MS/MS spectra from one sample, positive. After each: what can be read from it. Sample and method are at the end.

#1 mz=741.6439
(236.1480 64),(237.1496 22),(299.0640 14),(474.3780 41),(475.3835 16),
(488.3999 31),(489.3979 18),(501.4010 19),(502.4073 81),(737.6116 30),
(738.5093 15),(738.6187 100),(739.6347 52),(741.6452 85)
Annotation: The ion is C44H86NO7+. Class: Glycerolipids. What was isolated is the M+1 isotope of that ion. Elutes at 11.9 min.

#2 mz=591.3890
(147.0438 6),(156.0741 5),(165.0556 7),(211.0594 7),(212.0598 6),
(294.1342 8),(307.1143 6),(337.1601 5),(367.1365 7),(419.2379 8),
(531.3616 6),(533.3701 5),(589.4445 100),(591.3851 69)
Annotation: Tentative composition C32H56NaO8+. Elutes at 12.0 min.

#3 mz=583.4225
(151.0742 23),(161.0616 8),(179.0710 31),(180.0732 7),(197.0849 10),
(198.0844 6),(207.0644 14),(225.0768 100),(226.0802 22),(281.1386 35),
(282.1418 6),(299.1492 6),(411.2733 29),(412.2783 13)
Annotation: Likely formula C33H58O8 ([M+H]+, ion C33H59O8+). This ion alone may not settle the call. Elutes at 12.0 min.
Peak assignments: 411.2733 C23H39O6+ | 299.1492 C15H23O6+ | 281.1386 C15H21O5+ | 225.0768 C11H13O5+ | 207.0644 C11H11O4+ | 179.0710 C10H11O3+ | 161.0616 C10H9O2+ | 151.0742 C9H11O2+

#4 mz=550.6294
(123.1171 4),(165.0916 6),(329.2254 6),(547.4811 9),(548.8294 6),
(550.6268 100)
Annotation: Tentative composition C38H80N+. Elutes at 12.0 min.

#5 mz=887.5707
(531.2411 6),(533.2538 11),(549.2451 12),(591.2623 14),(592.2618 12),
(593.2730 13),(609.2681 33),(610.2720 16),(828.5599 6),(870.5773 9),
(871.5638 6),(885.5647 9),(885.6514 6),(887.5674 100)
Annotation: Tentative composition C55H75N4O6+. Elutes at 12.0 min.
Peak assignments: 887.5674 C55H75N4O6+ (precursor) | 609.2681 C35H37N4O6+ | 593.2730 C35H37N4O5+ | 591.2623 C35H35N4O5+ | 533.2538 C33H33N4O3+ | 531.2411 C33H31N4O3+
Candidates for C55H74N4O6 [M+H]+, with the chance of each: Bacteriochlorophyll B, CC=C1c2cc3[nH]c4c(c3C)C(=O)C(C(=O)OC)c4c3nc(cc4[nH]c(cc(n2)C1C)c(C(C)=O)c4C)C(C)C3CCC(=O)OCC=C(C)CCCC(C)CCCC(C)CCCC(C)C 0.19 | C=Cc1c2[nH]c(c1C)C=C1NC(=C3c4[nH]c(c(C)c4C(=O)C3C(=O)OC)C=c3[nH]c(c(C=O)c3CC)=C2)C(CCC(=O)OCC=C(C)CCCC(C)CCCC(C)CCCC(C)C)C1C 0.04 | C=CC1=C(C)c2cc3[nH]c(c4c5[nH]c(cc6nc(cc1n2)C(CO)=C6CC)c(C)c5C(O)=C4C(=O)OC)C(CCC(=O)OCC=C(C)CCCC(C)CCCC(C)CCCC(C)C)C3C 0.03 | none of these 0.74

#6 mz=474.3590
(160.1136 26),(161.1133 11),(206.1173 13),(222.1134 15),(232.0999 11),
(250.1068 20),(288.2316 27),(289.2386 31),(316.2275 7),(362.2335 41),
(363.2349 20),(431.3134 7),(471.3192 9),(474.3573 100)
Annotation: Tentative composition C29H48NO4+. Class: Piperidines. Elutes at 12.1 min.
Peak assignments: 474.3573 C29H48NO4+ (precursor) | 431.3134 C27H43O4+ (C2H5N lost) | 362.2335 C21H32NO4+ | 316.2275 C20H30NO2+ | 289.2386 C16H33O4+ | 288.2316 C19H30NO+ | 250.1068 C13H16NO4+ | 222.1134 C12H16NO3+ | 206.1173 C12H16NO2+ | 160.1136 C11H14N+

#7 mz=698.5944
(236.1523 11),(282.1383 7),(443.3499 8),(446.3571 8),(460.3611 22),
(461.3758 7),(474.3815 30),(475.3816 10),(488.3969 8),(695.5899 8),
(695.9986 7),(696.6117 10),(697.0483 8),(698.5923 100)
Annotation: Likely formula C41H79NO7 ([M+H]+, ion C41H80NO7+). Class: Glycerolipids. Elutes at 12.4 min.
Peak assignments: 698.5923 C41H80NO7+ (precursor) | 488.3969 C27H54NO6+ | 474.3815 C26H52NO6+ | 460.3611 C25H50NO6+

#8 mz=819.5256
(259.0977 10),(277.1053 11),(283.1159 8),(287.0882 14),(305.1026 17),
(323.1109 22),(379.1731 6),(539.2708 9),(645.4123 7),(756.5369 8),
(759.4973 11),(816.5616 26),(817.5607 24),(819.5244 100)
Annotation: Likely formula C44H76O12 ([M+Na]+, ion C44H76NaO12+). Elutes at 12.6 min.
Peak assignments: 819.5244 C44H76NaO12+ (precursor) | 759.4973 C42H72NaO10+ (C2H4O2 lost) | 645.4123 C32H62NaO11+ | 259.0977 C15H15O4+

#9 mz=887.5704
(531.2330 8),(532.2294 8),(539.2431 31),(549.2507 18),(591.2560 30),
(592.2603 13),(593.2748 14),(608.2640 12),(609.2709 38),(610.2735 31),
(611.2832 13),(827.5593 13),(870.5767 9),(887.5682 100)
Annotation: Tentative composition C55H75N4O6+. Class: Tetrapyrroles and derivatives. Elutes at 12.6 min.
Peak assignments: 887.5682 C55H75N4O6+ (precursor) | 611.2832 C35H39N4O6+ | 609.2709 C35H37N4O6+ | 593.2748 C35H37N4O5+ | 549.2507 C33H33N4O4+ | 539.2431 C34H35O6+
Candidates for C55H74N4O6 [M+H]+, with the chance of each: Bacteriochlorophyll B, CC=C1c2cc3[nH]c4c(c3C)C(=O)C(C(=O)OC)c4c3nc(cc4[nH]c(cc(n2)C1C)c(C(C)=O)c4C)C(C)C3CCC(=O)OCC=C(C)CCCC(C)CCCC(C)CCCC(C)C 0.14 | C=Cc1c(C)c2cc3nc(c4c5[nH]c(cc6nc(cc1[nH]2)C(CO)=C6CC)c(C)c5C(O)=C4C(=O)OC)C(CCC(=O)OCC=C(C)CCCC(C)CCCC(C)CCCC(C)C)C3C 0.04 | none of these 0.82

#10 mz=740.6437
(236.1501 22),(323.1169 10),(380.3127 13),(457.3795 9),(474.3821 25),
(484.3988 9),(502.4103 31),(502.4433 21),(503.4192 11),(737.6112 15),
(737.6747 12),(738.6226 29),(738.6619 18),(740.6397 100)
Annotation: Likely formula C44H85NO7 ([M+H]+, ion C44H86NO7+). Class: Glycerolipids. Elutes at 12.6 min.
Peak assignments: 740.6397 C44H86NO7+ (precursor) | 502.4433 C29H60NO5+ | 502.4103 C28H56NO6+ | 484.3988 C28H54NO5+ | 474.3821 C26H52NO6+ | 380.3127 C23H42NO3+ | 236.1501 C10H22NO5+

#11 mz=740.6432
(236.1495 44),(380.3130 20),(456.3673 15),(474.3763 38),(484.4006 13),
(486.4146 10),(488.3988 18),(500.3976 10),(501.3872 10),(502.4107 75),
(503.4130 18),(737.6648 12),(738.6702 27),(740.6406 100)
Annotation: Likely formula C44H85NO7 ([M+H]+, ion C44H86NO7+). Class: Glycerolipids. Elutes at 12.6 min.
Peak assignments: 740.6406 C44H86NO7+ (precursor) | 502.4107 C28H56NO6+ | 500.3976 C28H54NO6+ | 488.3988 C27H54NO6+ | 486.4146 C28H56NO5+ | 484.4006 C28H54NO5+ | 474.3763 C26H52NO6+ | 456.3673 C26H50NO5+ | 380.3130 C23H42NO3+ | 236.1495 C10H22NO5+

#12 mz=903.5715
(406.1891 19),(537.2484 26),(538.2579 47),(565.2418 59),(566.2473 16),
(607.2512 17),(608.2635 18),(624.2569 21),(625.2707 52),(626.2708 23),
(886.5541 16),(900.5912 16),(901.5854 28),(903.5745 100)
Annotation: Tentatively C=Cc1c(C)c2cc3nc(c4c5nc(cc6[nH]c(cc1[nH]2)c(C)c6CC)C(C)=C5C(=O)OC4(O)C(=O)OC)C(CCC(=O)OCC=C(C)CCCC(C)CCCC(C)CCCC(C)C)C3C or a related isomer (C55H74N4O7, [M+H]+). A better scan would help confirm this. Elutes at 12.6 min.
Peak assignments: 625.2707 C35H37N4O7+ | 608.2635 C37H38NO7+ | 565.2418 C33H33N4O5+ | 537.2484 C32H33N4O4+
Candidates for C55H74N4O7 [M+H]+, with the chance of each: C=Cc1c(C)c2cc3nc(c4c5nc(cc6[nH]c(cc1[nH]2)c(C)c6CC)C(C)=C5C(=O)OC4(O)C(=O)OC)C(CCC(=O)OCC=C(C)CCCC(C)CCCC(C)CCCC(C)C)C3C 0.56 | none of these 0.44

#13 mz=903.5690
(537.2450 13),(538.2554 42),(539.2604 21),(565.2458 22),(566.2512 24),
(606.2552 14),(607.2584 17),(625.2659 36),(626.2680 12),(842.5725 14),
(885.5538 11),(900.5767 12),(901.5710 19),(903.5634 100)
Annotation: Tentatively C=Cc1c(C)c2cc3nc(c4c5nc(cc6[nH]c(cc1[nH]2)c(C)c6CC)C(C)=C5C(=O)OC4(O)C(=O)OC)C(CCC(=O)OCC=C(C)CCCC(C)CCCC(C)CCCC(C)C)C3C or a related isomer (C55H74N4O7, [M+H]+). A better scan would help confirm this. Elutes at 12.6 min.
Peak assignments: 903.5634 C55H75N4O7+ (precursor) | 885.5538 C55H73N4O6+ (H2O lost) | 625.2659 C35H37N4O7+ | 607.2584 C35H35N4O6+ | 566.2512 C35H36NO6+ | 565.2458 C33H33N4O5+
Candidates for C55H74N4O7 [M+H]+, with the chance of each: C=Cc1c(C)c2cc3nc(c4c5nc(cc6[nH]c(cc1[nH]2)c(C)c6CC)C(C)=C5C(=O)OC4(O)C(=O)OC)C(CCC(=O)OCC=C(C)CCCC(C)CCCC(C)CCCC(C)C)C3C 0.57 | none of these 0.43

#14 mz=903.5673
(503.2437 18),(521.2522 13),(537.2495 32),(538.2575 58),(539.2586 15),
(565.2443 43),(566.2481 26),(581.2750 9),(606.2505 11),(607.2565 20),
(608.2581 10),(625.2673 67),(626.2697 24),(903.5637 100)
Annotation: Tentatively C=Cc1c(C)c2cc3nc(c4c5nc(cc6[nH]c(cc1[nH]2)c(C)c6CC)C(C)=C5C(=O)OC4(O)C(=O)OC)C(CCC(=O)OCC=C(C)CCCC(C)CCCC(C)CCCC(C)C)C3C or a related isomer (C55H74N4O7, [M+H]+). A better scan would help confirm this. Elutes at 12.7 min.
Peak assignments: 903.5637 C55H75N4O7+ (precursor) | 625.2673 C35H37N4O7+ | 607.2565 C35H35N4O6+ | 606.2505 C37H36NO7+ | 581.2750 C34H37N4O5+ | 566.2481 C35H36NO6+ | 565.2443 C33H33N4O5+ | 537.2495 C32H33N4O4+
Candidates for C55H74N4O7 [M+H]+, with the chance of each: C=Cc1c(C)c2cc3nc(c4c5nc(cc6[nH]c(cc1[nH]2)c(C)c6CC)C(C)=C5C(=O)OC4(O)C(=O)OC)C(CCC(=O)OCC=C(C)CCCC(C)CCCC(C)CCCC(C)C)C3C 0.57 | none of these 0.43

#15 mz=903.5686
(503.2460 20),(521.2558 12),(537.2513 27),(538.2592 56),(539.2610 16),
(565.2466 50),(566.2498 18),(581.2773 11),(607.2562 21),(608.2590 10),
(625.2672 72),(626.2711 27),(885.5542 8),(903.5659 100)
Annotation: Tentatively C=Cc1c(C)c2cc3nc(c4c5nc(cc6[nH]c(cc1[nH]2)c(C)c6CC)C(C)=C5C(=O)OC4(O)C(=O)OC)C(CCC(=O)OCC=C(C)CCCC(C)CCCC(C)CCCC(C)C)C3C or a related isomer (C55H74N4O7, [M+H]+). A better scan would help confirm this. Elutes at 12.9 min.
Peak assignments: 903.5659 C55H75N4O7+ (precursor) | 885.5542 C55H73N4O6+ (H2O lost) | 625.2672 C35H37N4O7+ | 607.2562 C35H35N4O6+ | 581.2773 C34H37N4O5+ | 565.2466 C33H33N4O5+ | 537.2513 C32H33N4O4+
Candidates for C55H74N4O7 [M+H]+, with the chance of each: C=Cc1c(C)c2cc3nc(c4c5nc(cc6[nH]c(cc1[nH]2)c(C)c6CC)C(C)=C5C(=O)OC4(O)C(=O)OC)C(CCC(=O)OCC=C(C)CCCC(C)CCCC(C)CCCC(C)C)C3C 0.56 | none of these 0.44

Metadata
Species: Cyanobacteria
Instrument: maXis
Preparation in this study: Crude extracts of field-collected cyanobacteria analysed by LC-MS/MS on a Bruker maXis instrument.
Run details: method: maXis LC-MS/MS; material: field-collected marine cyanobacteria crude extract
Project: Marine Cyanobacteria of Panamanian and Red Sea Origin
Keywords: cyanobacteria
Repository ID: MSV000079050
